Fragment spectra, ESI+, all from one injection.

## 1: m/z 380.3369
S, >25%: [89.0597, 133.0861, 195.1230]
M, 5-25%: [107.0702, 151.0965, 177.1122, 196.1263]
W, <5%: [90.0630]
Tentatively 3,6,9,12-Tetraoxatetracosan-1-ol, CCCCCCCCCCCCOCCOCCOCCOCCO or a related isomer (C20H42O5, [M+NH4]+). Likely class: Organooxygen compounds. Elutes at 6.0 min.
Chance of each structure for C20H42O5 [M+NH4]+: 3,6,9,12-Tetraoxatetracosan-1-ol, CCCCCCCCCCCCOCCOCCOCCOCCO 0.69; 2-[2-[2-(2-dodecan-2-yloxyethoxy)ethoxy]ethoxy]ethanol, CCCCCCCCCCC(C)OCCOCCOCCOCCO 0.09; 2-[2-[2-(2-dodecan-3-yloxyethoxy)ethoxy]ethoxy]ethanol, CCCCCCCCCC(CC)OCCOCCOCCOCCO 0.06; not listed 0.16
Peak formulas, by exact mass: 195.1230 = C8H19O5+; 151.0965 = C6H15O4+; 107.0702 = C4H11O3+

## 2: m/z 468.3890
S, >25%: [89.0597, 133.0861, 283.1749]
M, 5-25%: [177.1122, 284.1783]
C24H54NO7+; most likely C24H50O7 as [M+NH4]+. No structure assigned. Likely class: Organooxygen compounds. Elutes at 5.9 min.
Chance of each structure for C24H50O7 [M+NH4]+: Hexaethylene glycol monododecyl ether, CCCCCCCCCCCCOCCOCCOCCOCCOCCOCCO 0.15; CCCCCCCCCCC(C)OCCOCCOCCOCCOCCOCCO (in silico) 0.05; CCCCCCCC(CCCC)OCCOCCOCCOCCOCCOCCO 0.04; not listed 0.76
Peak formulas, by exact mass: 283.1749 = C12H27O7+

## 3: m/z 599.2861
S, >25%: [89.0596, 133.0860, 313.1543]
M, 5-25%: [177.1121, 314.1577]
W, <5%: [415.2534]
Tentatively C=CC1=C(C)C(=Cc2[nH]c(Cc3[nH]c(C=C4NC(=O)C(C)=C4C=C)c(C)c3CCC(=O)O)c(CCC(=O)OC)c2C)NC1=O or a related isomer (C34H38N4O6, [M+H]+). Likely class: Tetrapyrroles and derivatives. Elutes at 5.9 min.
Chance of each structure for C34H38N4O6 [M+H]+: C=CC1=C(C)C(=Cc2[nH]c(Cc3[nH]c(C=C4NC(=O)C(C)=C4C=C)c(C)c3CCC(=O)O)c(CCC(=O)OC)c2C)NC1=O 0.16; C=CC1=C(C)C(=O)NC1=Cc1[nH]c(C(C)c2[nH]c(C=C3NC(=O)C(C)=C3C=C)c(C)c2CCC(=O)O)c(CCC(=O)O)c1C 0.08; C=CC1=C(C)C(=Cc2[nH]c(Cc3[nH]c(C=C4NC(=O)C(C)=C4C=C)c(C)c3CCC(=O)OC)c(CCC(=O)O)c2C)NC1=O 0.06; C=CC1=C(C)C(=O)NC1=Cc1[nH]c(Cc2[nH]c(C=C3NC(=O)C(C)=C3C=C)c(C)c2CCC(=O)OC)c(CCC(=O)O)c1C 0.05; C=CC1=C(C)C(=Cc2[nH]c(C(C)c3[nH]c(C=C4NC(=O)C(C)=C4C=C)c(C)c3CCC(=O)O)c(CCC(=O)O)c2C)NC1=O (in silico) 0.04; not listed 0.61
Peak formulas, by exact mass: 313.1543 = C18H21N2O3+

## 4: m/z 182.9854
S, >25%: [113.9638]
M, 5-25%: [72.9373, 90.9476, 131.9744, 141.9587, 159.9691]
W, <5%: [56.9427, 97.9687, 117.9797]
Reads as inorganic or metal-containing ion. Elutes at 6.0 min.

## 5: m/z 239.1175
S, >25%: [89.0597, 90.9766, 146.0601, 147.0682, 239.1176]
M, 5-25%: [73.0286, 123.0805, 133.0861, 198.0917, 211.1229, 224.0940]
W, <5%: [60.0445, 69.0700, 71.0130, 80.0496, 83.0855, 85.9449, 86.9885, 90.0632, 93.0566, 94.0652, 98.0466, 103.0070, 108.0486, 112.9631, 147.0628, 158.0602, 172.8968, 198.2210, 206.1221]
Tentative composition C15H15N2O+. This spectrum alone may not be enough to confirm it. Elutes at 5.9 min.
Peak formulas, by exact mass: 239.1176 = C15H15N2O+ precursor; 224.0940 = C14H12N2O+•; 211.1229 = C14H15N2+ (loss of CO); 198.0917 = C13H12NO+ (loss of C2H3N); 158.0602 = C10H8NO+ (loss of C5H7N); 147.0682 = C9H9NO+•; 146.0601 = C9H8NO+ (loss of C6H7N); 123.0805 = C8H11O+; 94.0652 = C6H8N+; 93.0566 = C6H7N+•; 80.0496 = C5H6N+; 69.0700 = C5H9+; 60.0445 = C2H6NO+

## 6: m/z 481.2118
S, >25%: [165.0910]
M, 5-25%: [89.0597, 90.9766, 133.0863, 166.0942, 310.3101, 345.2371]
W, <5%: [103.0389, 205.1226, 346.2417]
Small ions: 133.0863 C6H13O3+, 89.0597 C4H9O2+. Elutes at 6.0 min.

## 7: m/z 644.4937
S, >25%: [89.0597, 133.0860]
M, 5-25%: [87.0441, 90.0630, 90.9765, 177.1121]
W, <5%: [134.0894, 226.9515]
C32H70NO11+; most likely C32H66O11 as [M+NH4]+. No structure assigned. Likely class: Organooxygen compounds. Elutes at 5.9 min.
Chance of each structure for C32H66O11 [M+NH4]+: CCCCCCCCCCCCOCCOCCOCCOCCOCCOCCOCCOCCOCCOCCO 0.37; CC(C)CC(C)CC(CC(C)C)OCCOCCOCCOCCOCCOCCOCCOCCOCCOCCO 0.06; CCCCCCCCCCC(C)OCCOCCOCCOCCOCCOCCOCCOCCOCCOCCO (in silico) 0.04; not listed 0.53
Peak formulas, by exact mass: 177.1121 = C8H17O4+; 133.0860 = C6H13O3+; 89.0597 = C4H9O2+; 87.0441 = C4H7O2+

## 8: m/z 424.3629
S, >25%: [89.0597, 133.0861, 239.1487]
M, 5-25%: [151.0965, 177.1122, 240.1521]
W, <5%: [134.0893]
Likely Laureth-5, CCCCCCCCCCCCOCCOCCOCCOCCOCCO or a close isomer (C22H46O6, [M+NH4]+). Likely class: Organooxygen compounds. Elutes at 6.0 min.
Chance of each structure for C22H46O6 [M+NH4]+: Laureth-5, CCCCCCCCCCCCOCCOCCOCCOCCOCCO 0.49; CCCCCCCCCCC(C)OCCOCCOCCOCCOCCO 0.17; CCCCCCCCCC(CC)OCCOCCOCCOCCOCCO 0.09; CCCCCCCC(CCCC)OCCOCCOCCOCCOCCO 0.04; not listed 0.21
Peak formulas, by exact mass: 239.1487 = C10H23O6+; 151.0965 = C6H15O4+

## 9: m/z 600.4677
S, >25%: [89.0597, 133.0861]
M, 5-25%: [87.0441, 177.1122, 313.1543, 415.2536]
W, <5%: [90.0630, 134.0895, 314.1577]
Likely Polidocanol, CCCCCCCCCCCCOCCOCCOCCOCCOCCOCCOCCOCCOCCO or a close isomer (C30H62O10, [M+NH4]+). Likely class: Organooxygen compounds. Elutes at 5.9 min.
Chance of each structure for C30H62O10 [M+NH4]+: Polidocanol, CCCCCCCCCCCCOCCOCCOCCOCCOCCOCCOCCOCCOCCO 0.85; not listed 0.15
Peak formulas, by exact mass: 415.2536 = C18H39O10+; 177.1122 = C8H17O4+; 133.0861 = C6H13O3+; 89.0597 = C4H9O2+; 87.0441 = C4H7O2+

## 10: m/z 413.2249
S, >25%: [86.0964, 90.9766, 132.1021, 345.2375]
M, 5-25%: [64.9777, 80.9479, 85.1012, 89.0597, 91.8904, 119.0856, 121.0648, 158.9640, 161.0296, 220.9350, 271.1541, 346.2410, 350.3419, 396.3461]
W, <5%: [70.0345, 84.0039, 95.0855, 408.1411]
Small ions: 132.1021 C6H14NO2+, 121.0648 C8H9O+, 119.0856 C9H11+, 89.0597 C4H9O2+, 86.0964 C5H12N+, 85.1012 C6H13+. Often a marker: 86.0964 (leucine or isoleucine immonium); isomers are possible. Elutes at 6.0 min.

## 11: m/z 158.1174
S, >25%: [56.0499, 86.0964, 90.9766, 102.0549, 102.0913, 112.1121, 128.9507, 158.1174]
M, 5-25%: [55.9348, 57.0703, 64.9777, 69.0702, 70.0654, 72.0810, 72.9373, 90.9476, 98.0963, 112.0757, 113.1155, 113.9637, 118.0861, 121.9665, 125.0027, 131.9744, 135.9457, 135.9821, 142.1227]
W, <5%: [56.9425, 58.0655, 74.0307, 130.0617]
C8H16NO2+; most likely C8H15NO2 as [M+H]+. No structure assigned. Likely class: Carboxylic acids and derivatives. Elutes at 5.9 min.
Chance of each structure for C8H15NO2 [M+H]+: 2-(ethenylamino)-4-methylpentanoic acid, C=CNC(CC(C)C)C(=O)O 0.06; 2-methyl-4-(2-methylpropyl)-1,3-oxazolidin-5-one, CC(C)CC1NC(C)OC1=O 0.06; not listed 0.88
Peak formulas, by exact mass: 158.1174 = C8H16NO2+ precursor; 118.0861 = C5H12NO2+ (loss of C3H4); 112.1121 = C7H14N+ (loss of CH2O2); 112.0757 = C6H10NO+ (loss of C2H6O); 102.0913 = C5H12NO+ (loss of C3H4O); 102.0549 = C4H8NO2+ (loss of C4H8); 98.0963 = C6H12N+ (loss of C2H4O2); 86.0964 = C5H12N+ (loss of C3H4O2); 72.0810 = C4H10N+ (loss of C4H6O2); 70.0654 = C4H8N+ (loss of C4H8O2); 69.0702 = C5H9+ (loss of C3H7NO2); 58.0655 = C3H8N+; 57.0703 = C4H9+; 56.0499 = C3H6N+

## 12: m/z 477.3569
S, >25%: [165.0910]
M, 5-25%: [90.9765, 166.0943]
Tentative composition C29H49O5+. Likely class: Prenol lipids. Elutes at 5.9 min.
Peak formulas, by exact mass: 165.0910 = C10H13O2+

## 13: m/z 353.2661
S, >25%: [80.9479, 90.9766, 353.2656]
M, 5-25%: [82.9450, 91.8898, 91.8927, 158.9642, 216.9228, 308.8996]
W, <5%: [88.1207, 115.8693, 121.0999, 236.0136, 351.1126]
Ion formula C19H38NaO4+; adduct and structure open. Another ion of the same compound would help confirm this. Elutes at 5.9 min.

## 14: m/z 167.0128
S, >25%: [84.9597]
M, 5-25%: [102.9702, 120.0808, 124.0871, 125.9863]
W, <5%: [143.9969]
Reads as calcium adduct ion (CaC5H7N2O2+). Elutes at 5.9 min.

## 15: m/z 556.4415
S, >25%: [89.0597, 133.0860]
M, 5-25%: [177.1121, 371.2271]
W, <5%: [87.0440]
Likely Octaethylene glycol monododecyl ether, CCCCCCCCCCCCOCCOCCOCCOCCOCCOCCOCCOCCO or a close isomer (C28H58O9, [M+NH4]+). Likely class: Organooxygen compounds. Elutes at 5.9 min.
Chance of each structure for C28H58O9 [M+NH4]+: Octaethylene glycol monododecyl ether, CCCCCCCCCCCCOCCOCCOCCOCCOCCOCCOCCOCCO 0.74; not listed 0.26
Peak formulas, by exact mass: 371.2271 = C16H35O9+; 177.1121 = C8H17O4+; 133.0860 = C6H13O3+; 89.0597 = C4H9O2+; 87.0440 = C4H7O2+

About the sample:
Organism: Homo sapiens
Mass spectrometer: Q Exactive
Preparation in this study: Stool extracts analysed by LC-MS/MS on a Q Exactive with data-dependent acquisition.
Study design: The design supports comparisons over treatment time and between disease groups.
Run details: time: week 3; clinical group: inflammatory bowel disease; material: feces
Project: Untargeted Metabolomics Samples UCSD
